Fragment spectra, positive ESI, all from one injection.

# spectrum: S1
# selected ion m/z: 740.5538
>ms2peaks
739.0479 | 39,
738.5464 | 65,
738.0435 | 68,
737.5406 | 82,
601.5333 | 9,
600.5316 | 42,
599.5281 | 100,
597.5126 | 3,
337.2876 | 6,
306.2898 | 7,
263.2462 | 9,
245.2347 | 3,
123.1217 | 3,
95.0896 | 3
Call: Best ion formula, uncertain: C42H79NO7P+. A better scan would help confirm this. Retention time: 11.9 min.

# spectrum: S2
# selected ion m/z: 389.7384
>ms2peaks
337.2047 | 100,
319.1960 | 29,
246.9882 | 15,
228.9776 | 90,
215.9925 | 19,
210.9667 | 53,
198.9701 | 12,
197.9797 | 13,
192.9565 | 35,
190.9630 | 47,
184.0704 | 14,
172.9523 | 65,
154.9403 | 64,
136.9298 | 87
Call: Reads as inorganic or metal-containing ion. Estimated probability 0.80. Retention time: 13.3 min.

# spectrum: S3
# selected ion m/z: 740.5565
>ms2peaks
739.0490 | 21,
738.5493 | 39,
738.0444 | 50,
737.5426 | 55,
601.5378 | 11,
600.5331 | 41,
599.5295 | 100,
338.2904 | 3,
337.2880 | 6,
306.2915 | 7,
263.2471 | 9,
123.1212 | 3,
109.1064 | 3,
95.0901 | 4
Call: Best ion formula, uncertain: C42H79NO7P+. A better scan would help confirm this. Retention time: 11.9 min.

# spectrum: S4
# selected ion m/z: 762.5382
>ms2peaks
762.5367 | 83 = precursor,
760.5608 | 6,
760.0576 | 8,
721.4976 | 7,
720.4982 | 25 = C39H72NNaO7P+ (C3H6 lost),
719.4943 | 49 = C40H73NaO7P+ (C2H5N lost),
623.5183 | 6,
622.5148 | 38,
621.5123 | 78,
600.5302 | 27,
599.5308 | 49,
439.2398 | 12,
164.0138 | 100,
120.9705 | 36
Call: Best ion formula, uncertain: C42H78NNaO7P+. Retention time: 12.2 min.

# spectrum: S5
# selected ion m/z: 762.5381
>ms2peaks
762.5381 | 77 = precursor,
721.5070 | 7,
720.4991 | 17,
719.4935 | 51 = C40H73NaO7P+ (C2H5N lost),
623.5201 | 9,
622.5199 | 35,
621.5145 | 74,
600.5367 | 34,
599.5343 | 49,
457.2491 | 6,
439.2404 | 13,
164.0152 | 100,
146.0059 | 7,
120.9701 | 37
Call: Best ion formula, uncertain: C42H78NNaO7P+. Another ion of the same compound would help confirm this. Estimated probability 0.86. Retention time: 12.1 min.

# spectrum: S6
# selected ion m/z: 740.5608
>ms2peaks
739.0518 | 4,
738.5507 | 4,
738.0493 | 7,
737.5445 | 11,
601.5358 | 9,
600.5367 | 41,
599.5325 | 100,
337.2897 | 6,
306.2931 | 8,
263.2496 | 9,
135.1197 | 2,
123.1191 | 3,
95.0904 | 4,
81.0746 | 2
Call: Best ion formula, uncertain: C42H79NO7P+. Retention time: 12.0 min.

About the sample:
Source given for the study: food metagenome
Mass spectrometer: maXis
Material: PowerBar
Food category: food_source_complex
Extract: ethanol-water (19:1)
Method: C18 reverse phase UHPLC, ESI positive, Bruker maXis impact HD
Setting: solid material, frozen
Dataset: GFOP - Food - Beverage - Data set 1
